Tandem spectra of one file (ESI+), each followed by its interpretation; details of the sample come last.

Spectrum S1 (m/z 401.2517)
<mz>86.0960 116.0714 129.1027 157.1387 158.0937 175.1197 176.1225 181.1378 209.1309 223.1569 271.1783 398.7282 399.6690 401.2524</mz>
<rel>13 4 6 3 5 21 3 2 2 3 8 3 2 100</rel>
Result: Small ions: 116.0714 C5H10NO2+, 86.0960 C5H12N+. Retention time: 93 s.

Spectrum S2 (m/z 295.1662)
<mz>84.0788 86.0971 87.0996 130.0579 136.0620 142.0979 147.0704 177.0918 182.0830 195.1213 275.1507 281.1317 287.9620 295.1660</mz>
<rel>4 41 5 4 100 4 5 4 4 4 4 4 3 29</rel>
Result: Likely H-Leu-Tyr-OH, CC(C)CC(N)C(=O)NC(Cc1ccc(O)cc1)C(=O)O or a close isomer (C15H22N2O4, [M+H]+). This scan alone may not settle the call. Retention time: 93 s.
Possible structures for C15H22N2O4 [M+H]+ (probability): H-Leu-Tyr-OH, CC(C)CC(N)C(=O)NC(Cc1ccc(O)cc1)C(=O)O, p=0.23; Ile-Tyr, CCC(C)C(N)C(=O)NC(Cc1ccc(O)cc1)C(=O)O, p=0.11; other, p=0.66
Annotated peaks: 86.0971 = C5H12N+; 136.0620 = C4H10NO4+ (C11H13N lost); 177.0918 = C11H13O2+ (C4H10N2O2 lost); 295.1660 = C15H23N2O4+ (precursor)

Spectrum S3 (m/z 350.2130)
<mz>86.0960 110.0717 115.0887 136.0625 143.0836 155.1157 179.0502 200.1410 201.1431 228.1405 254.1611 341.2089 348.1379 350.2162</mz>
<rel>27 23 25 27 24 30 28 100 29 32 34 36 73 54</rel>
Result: Small ions: 86.0960 C5H12N+. Retention time: 95 s.

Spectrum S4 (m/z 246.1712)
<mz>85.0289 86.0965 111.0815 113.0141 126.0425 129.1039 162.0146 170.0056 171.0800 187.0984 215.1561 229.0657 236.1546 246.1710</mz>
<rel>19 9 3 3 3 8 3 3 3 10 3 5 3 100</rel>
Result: Best ion formula, uncertain: C12H24NO4+. Retention time: 97 s.

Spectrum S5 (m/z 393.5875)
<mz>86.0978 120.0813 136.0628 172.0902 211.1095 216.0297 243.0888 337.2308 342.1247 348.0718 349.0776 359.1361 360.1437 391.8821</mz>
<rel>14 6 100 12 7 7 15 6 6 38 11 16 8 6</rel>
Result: Small ions: 120.0813 C8H10N+, 86.0978 C5H12N+. Retention time: 99 s.

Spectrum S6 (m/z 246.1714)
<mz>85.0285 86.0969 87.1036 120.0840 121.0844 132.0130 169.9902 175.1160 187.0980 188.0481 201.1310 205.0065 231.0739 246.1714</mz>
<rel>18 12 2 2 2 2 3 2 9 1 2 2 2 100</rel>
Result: Best ion formula, uncertain: C12H24NO4+. Retention time: 99 s.
Annotated peaks: 85.0285 = C4H5O2+ (C8H19NO2 lost); 86.0969 = C5H12N+ (C7H12O4 lost); 187.0980 = C9H15O4+ (C3H9N lost); 246.1714 = C12H24NO4+ (precursor)

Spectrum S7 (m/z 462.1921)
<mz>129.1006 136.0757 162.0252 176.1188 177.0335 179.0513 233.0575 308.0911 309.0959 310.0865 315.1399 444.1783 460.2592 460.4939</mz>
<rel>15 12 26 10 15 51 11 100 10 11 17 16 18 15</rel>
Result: Best ion formula, uncertain: C19H32N3O8S+. This scan alone may not settle the call. Retention time: 109 s.
Annotated peaks: 136.0757 = C8H10NO+; 162.0252 = C8H6N2S+•; 176.1188 = C10H14N3+; 179.0513 = C13H7O+; 233.0575 = C11H9N2O4+; 308.0911 = C10H18N3O6S+ (C9H14O2 lost); 315.1399 = C14H23N2O4S+ (C5H9NO4 lost)

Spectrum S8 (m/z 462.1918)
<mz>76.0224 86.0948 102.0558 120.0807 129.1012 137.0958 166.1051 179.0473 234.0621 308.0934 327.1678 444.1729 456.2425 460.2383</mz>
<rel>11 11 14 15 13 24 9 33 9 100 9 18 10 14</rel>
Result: Ion C19H32N3O8S+, likely [M+H]+ of C19H31N3O8S; structure open. This scan alone may not settle the call. Retention time: 111 s.
Annotated peaks: 76.0224 = C2H6NS+; 102.0558 = C4H8NO2+; 120.0807 = C8H10N+; 137.0958 = C9H13O+; 179.0473 = C8H7N2O3+; 234.0621 = C8H12NO7+; 308.0934 = C10H18N3O6S+ (C9H14O2 lost)

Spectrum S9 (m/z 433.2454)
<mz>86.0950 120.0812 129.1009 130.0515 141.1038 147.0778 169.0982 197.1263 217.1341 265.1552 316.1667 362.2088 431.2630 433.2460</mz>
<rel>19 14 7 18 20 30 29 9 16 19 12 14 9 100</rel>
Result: Best ion formula, uncertain: C22H33N4O5+. Retention time: 113 s.
Possible structures for C22H32N4O5 [M+H]+ (probability): CC(N)C(=O)N1CCCC1C(=O)NC(Cc1ccccc1)C(=O)NC(C(=O)O)C(C)C (in silico), p=0.05; CC(NC(=O)C1CCCN1C(=O)C(N)Cc1ccccc1)C(=O)NC(C(=O)O)C(C)C (in silico), p=0.03; CC(NC(=O)C1CCCN1)C(=O)NC(Cc1ccccc1)C(=O)NC(C(=O)O)C(C)C (in silico), p=0.03; other, p=0.89
Annotated peaks: 120.0812 = C8H10N+; 130.0515 = C5H8NO3+; 141.1038 = C7H13N2O+; 147.0778 = C5H11N2O3+; 169.0982 = C8H13N2O2+; 197.1263 = C5H17N4O4+; 217.1341 = C13H17N2O+; 265.1552 = C14H21N2O3+ (C8H12N2O2 lost); 316.1667 = C17H22N3O3+ (C5H11NO2 lost); 362.2088 = C19H28N3O4+ (C3H5NO lost); 433.2460 = C22H33N4O5+ (precursor)

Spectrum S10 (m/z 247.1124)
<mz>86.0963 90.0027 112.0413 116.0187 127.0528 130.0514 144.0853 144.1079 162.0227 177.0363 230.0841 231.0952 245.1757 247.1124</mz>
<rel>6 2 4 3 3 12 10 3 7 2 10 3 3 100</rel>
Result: Ion C10H19N2O3S+, likely [M+H]+ of C10H18N2O3S; structure open. This scan alone may not settle the call. Retention time: 113 s.
Annotated peaks: 86.0963 = C5H12N+ (C5H7NO3S lost); 130.0514 = C5H8NO3+ (C5H11NS lost); 144.0853 = C7H14NS+ (C3H5NO3 lost); 162.0227 = C5H8NO3S+ (C5H11N lost); 230.0841 = C10H16NO3S+ (NH3 lost); 247.1124 = C10H19N2O3S+ (precursor)

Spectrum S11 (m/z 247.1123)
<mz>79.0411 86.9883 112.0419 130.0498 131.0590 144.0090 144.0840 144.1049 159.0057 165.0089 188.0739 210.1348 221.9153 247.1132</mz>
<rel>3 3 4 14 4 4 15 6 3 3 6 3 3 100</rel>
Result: Best ion formula, uncertain: C10H19N2O3S+. Retention time: 115 s.
Annotated peaks: 79.0411 = C5H5N+•; 130.0498 = C5H8NO3+ (C5H11NS lost); 144.0840 = C7H14NS+ (C3H5NO3 lost); 188.0739 = C8H14NO2S+ (C2H5NO lost); 247.1132 = C10H19N2O3S+ (precursor)

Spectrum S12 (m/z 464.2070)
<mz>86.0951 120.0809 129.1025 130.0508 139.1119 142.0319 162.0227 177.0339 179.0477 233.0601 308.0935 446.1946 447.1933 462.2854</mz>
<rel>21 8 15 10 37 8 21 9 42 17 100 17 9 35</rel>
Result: Likely 4-hydroxynonenal glutathione, CCCCCC(O)C(CC=O)SCC(NC(=O)CCC(N)C(=O)O)C(=O)NCC(=O)O or a close isomer (C19H33N3O8S, [M+H]+). Retention time: 115 s.
Possible structures for C19H33N3O8S [M+H]+ (probability): GSHNA, CCCCCC1OC(O)CC1SCC(NC(=O)CCC(N)C(=O)O)C(=O)NCC(=O)O, p=0.29; 4-hydroxynonenal glutathione, CCCCCC(O)C(CC=O)SCC(NC(=O)CCC(N)C(=O)O)C(=O)NCC(=O)O, p=0.27; CCCCCC(O)CC=C(O)NC(CCC(=O)NC(CS)C(=O)NCC(=O)O)C(=O)O, p=0.04; other, p=0.40
Annotated peaks: 120.0809 = C8H10N+; 129.1025 = C6H13N2O+; 130.0508 = C5H8NO3+; 139.1119 = C9H15O+; 142.0319 = C6H8NOS+; 162.0227 = C5H8NO3S+; 308.0935 = C10H18N3O6S+ (C9H16O2 lost); 446.1946 = C19H32N3O7S+ (H2O lost)

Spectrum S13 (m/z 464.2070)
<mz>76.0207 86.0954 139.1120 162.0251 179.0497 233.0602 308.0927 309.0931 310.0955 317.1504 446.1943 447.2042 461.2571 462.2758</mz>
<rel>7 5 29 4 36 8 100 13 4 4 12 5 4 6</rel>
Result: Likely 4-hydroxynonenal glutathione, CCCCCC(O)C(CC=O)SCC(NC(=O)CCC(N)C(=O)O)C(=O)NCC(=O)O or a close isomer (C19H33N3O8S, [M+H]+). Retention time: 117 s.
Possible structures for C19H33N3O8S [M+H]+ (probability): GSHNA, CCCCCC1OC(O)CC1SCC(NC(=O)CCC(N)C(=O)O)C(=O)NCC(=O)O, p=0.30; 4-hydroxynonenal glutathione, CCCCCC(O)C(CC=O)SCC(NC(=O)CCC(N)C(=O)O)C(=O)NCC(=O)O, p=0.24; other, p=0.46
Annotated peaks: 76.0207 = C2H6NS+; 139.1120 = C9H15O+; 308.0927 = C10H18N3O6S+ (C9H16O2 lost); 446.1943 = C19H32N3O7S+ (H2O lost)

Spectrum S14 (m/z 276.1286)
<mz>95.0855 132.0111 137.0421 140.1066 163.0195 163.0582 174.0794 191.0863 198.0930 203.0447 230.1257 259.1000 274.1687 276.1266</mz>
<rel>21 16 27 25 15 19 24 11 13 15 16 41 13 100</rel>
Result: Unknown. Retention time: 120 s.

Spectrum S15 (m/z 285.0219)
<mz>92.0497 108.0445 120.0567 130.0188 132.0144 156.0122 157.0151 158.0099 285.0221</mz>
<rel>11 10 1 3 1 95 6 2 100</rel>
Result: [M+H]+ of C10H9ClN4O2S; best candidate, uncertain: Sulfachloropyridazine, Nc1ccc(S(=O)(=O)Nc2ccc(Cl)nn2)cc1. Likely class: Benzene and substituted derivatives. Retention time: 122 s.
Possible structures for C10H9ClN4O2S [M+H]+ (probability): Sulfachloropyridazine, Nc1ccc(S(=O)(=O)Nc2ccc(Cl)nn2)cc1, p=0.65; Sulfaclozine, Nc1ccc(S(=O)(=O)Nc2cncc(Cl)n2)cc1, p=0.04; other, p=0.31
Annotated peaks: 92.0497 = C6H6N+ (C4H4ClN3O2S lost); 108.0445 = C6H6NO+ (C4H4ClN3OS lost); 156.0122 = C6H6NO2S+ (C4H4ClN3 lost); 285.0221 = C10H10ClN4O2S+ (precursor)

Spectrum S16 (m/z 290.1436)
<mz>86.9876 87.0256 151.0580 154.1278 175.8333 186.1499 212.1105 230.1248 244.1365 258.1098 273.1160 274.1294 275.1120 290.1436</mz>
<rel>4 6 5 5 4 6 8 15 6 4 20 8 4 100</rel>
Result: Ion C13H24NO4S+, likely [M+H]+ of C13H23NO4S; structure open. This scan alone may not settle the call. Retention time: 132 s.
Possible structures for C13H23NO4S [M+H]+ (probability): COC(=O)CCCCCCCC1NC(C(=O)O)CS1 (in silico), p=0.17; other, p=0.83
Annotated peaks: 87.0256 = C4H7S+; 151.0580 = C9H11S+ (C4H13NO4 lost); 186.1499 = C10H20NO2+ (C3H4O2S lost); 212.1105 = C11H18NOS+ (C2H6O3 lost); 244.1365 = C12H22NO2S+ (CH2O2 lost); 273.1160 = C13H21O4S+ (NH3 lost); 290.1436 = C13H24NO4S+ (precursor)

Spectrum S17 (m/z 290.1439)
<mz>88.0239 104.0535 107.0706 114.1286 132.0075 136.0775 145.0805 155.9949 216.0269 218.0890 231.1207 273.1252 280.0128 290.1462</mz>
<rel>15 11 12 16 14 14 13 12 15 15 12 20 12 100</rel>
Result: Small ions: 114.1286 C7H16N+, 107.0706 C4H11O3+. Retention time: 133 s.

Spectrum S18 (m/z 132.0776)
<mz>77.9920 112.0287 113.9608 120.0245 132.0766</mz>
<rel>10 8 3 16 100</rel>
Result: Best ion formula, uncertain: C4H10N3O2+. Retention time: 134 s.

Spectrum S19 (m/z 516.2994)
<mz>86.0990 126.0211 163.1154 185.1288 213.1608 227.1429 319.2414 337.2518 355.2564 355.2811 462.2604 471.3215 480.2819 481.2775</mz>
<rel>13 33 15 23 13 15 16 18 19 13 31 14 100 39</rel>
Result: Ion C26H46NO7S+, likely [M+H]+ of C26H45NO7S; structure open. Retention time: 138 s.
Possible structures for C26H45NO7S [M+H]+ (probability): CC(CCC(=O)NCCS(=O)(=O)O)C1CCC2C3(O)CCC4CC(O)CCC4(C)C3CC(O)C12C, p=0.14; CC(CCC(=O)NCCS(=O)(=O)O)C1CCC2C3C(O)CC4CC(O)CCC4(C)C3(O)CCC12C, p=0.08; taurohyocholic acid, CC(CCC(=O)NCCS(=O)(=O)O)C1CCC2C3C(O)C(O)C4CC(O)CCC4(C)C3CCC12C, p=0.03; CC(CCC(=O)NCCS(=O)(=O)O)C1CCC2(O)C3C(O)CC4CC(O)CCC4(C)C3CCC12C, p=0.03; other, p=0.72
Annotated peaks: 163.1154 = C8H19OS+; 227.1429 = C16H19O+; 319.2414 = C24H31+ (C2H15NO7S lost); 337.2518 = C24H33O+ (C2H13NO6S lost); 471.3215 = C25H45NO7+•; 480.2819 = C26H42NO5S+ (2 H2O lost)

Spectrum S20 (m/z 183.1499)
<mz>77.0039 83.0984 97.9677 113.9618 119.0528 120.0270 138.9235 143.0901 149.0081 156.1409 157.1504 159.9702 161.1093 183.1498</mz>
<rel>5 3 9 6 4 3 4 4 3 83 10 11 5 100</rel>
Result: Ion formula C10H19N2O+; adduct and structure open. This scan alone may not settle the call. Retention time: 138 s.

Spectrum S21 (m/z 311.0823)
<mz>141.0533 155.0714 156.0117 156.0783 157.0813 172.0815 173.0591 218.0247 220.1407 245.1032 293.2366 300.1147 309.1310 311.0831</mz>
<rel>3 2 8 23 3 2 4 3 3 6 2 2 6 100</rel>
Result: [M+H]+ of C12H14N4O4S; best candidate, uncertain: Sulfadimethoxine, COc1cc(NS(=O)(=O)c2ccc(N)cc2)nc(OC)n1. Likely class: Benzene and substituted derivatives. Retention time: 142 s.
Possible structures for C12H14N4O4S [M+H]+ (probability): Sulfadimethoxine, COc1cc(NS(=O)(=O)c2ccc(N)cc2)nc(OC)n1, p=0.58; Sulfadoxine, COc1ncnc(NS(=O)(=O)c2ccc(N)cc2)c1OC, p=0.20; sulphamoprine, COc1cc(OC)nc(NS(=O)(=O)c2ccc(N)cc2)n1, p=0.13; other, p=0.09
Annotated peaks: 141.0533 = C5H7N3O2+•; 155.0714 = C8H11O3+ (C4H4N4OS lost); 156.0117 = C6H6NO2S+ (C6H9N3O2 lost); 156.0783 = C6H10N3O2+ (C6H5NO2S lost); 173.0591 = C9H7N3O+•; 218.0247 = C6H8N3O4S+ (C6H7N lost); 245.1032 = C12H13N4O2+ (H2O2S lost); 311.0831 = C12H15N4O4S+ (precursor)

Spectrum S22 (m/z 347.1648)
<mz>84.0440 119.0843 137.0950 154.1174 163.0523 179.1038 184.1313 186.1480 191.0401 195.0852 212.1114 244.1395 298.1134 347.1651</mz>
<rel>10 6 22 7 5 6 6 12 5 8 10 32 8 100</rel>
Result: Unknown. Retention time: 142 s.

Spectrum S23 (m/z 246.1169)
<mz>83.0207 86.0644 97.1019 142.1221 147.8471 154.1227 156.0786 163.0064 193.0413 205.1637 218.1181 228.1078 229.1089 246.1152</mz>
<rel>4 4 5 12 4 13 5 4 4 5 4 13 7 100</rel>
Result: Best ion formula, uncertain: C11H20NO3S+. Retention time: 146 s.

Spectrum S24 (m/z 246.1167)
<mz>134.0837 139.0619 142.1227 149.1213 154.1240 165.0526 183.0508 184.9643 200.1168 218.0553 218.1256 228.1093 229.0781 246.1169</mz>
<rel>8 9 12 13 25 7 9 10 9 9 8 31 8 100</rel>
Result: Ion formula C11H20NO3S+; adduct and structure open. This scan alone may not settle the call. Retention time: 148 s.

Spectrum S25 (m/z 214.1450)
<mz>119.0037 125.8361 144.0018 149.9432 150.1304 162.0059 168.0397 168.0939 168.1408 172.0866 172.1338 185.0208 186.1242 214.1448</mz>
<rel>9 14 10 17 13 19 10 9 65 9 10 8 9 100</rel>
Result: Best ion formula, uncertain: C11H20NO3+. Retention time: 149 s.

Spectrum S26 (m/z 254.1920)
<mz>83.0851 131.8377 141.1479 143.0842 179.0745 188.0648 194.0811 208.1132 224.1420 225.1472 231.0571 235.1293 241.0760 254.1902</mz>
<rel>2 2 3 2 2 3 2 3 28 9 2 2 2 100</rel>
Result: Best ion formula, uncertain: C18H24N+. This scan alone may not settle the call. Retention time: 152 s.

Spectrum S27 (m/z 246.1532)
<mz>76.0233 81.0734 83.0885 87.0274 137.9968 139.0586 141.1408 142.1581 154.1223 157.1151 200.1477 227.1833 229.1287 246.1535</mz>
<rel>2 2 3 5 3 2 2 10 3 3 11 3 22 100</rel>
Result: Best ion formula, uncertain: C12H24NO2S+. This scan alone may not settle the call. Retention time: 158 s.

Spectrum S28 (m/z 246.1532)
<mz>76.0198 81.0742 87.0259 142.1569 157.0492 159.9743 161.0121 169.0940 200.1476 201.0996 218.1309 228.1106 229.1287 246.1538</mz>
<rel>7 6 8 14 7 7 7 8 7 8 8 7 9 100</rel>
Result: Best ion formula, uncertain: C12H24NO2S+. This scan alone may not settle the call. Retention time: 162 s.

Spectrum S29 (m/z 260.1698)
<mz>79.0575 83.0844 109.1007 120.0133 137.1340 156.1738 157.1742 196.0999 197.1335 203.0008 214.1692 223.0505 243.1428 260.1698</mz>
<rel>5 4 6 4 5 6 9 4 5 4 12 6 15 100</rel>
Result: Best ion formula, uncertain: C13H26NO2S+. This scan alone may not settle the call. Retention time: 170 s.

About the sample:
Source: Mus musculus
Mass spectrometer: maXis
Material: brain
Treatment: poly I:C, no Streptococcus
Data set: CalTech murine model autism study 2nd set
